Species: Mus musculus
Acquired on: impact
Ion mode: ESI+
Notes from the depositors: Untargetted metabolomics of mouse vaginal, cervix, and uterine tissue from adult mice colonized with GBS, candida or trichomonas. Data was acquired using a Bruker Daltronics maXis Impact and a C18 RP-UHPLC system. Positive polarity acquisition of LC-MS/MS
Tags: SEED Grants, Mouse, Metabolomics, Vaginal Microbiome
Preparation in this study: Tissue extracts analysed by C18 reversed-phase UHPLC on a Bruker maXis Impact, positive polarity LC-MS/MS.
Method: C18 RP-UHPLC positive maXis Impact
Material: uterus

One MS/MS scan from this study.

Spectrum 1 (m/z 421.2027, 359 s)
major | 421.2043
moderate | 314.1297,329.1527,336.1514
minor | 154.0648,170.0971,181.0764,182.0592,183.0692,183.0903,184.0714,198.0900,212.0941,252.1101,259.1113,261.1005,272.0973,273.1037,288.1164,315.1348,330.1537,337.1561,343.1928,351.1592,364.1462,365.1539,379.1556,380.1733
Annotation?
Precursor loses C3H6 to 379.1556. Fragments with one fitting formula: 170.0971 C12H12N+. Formula: undetermined. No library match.
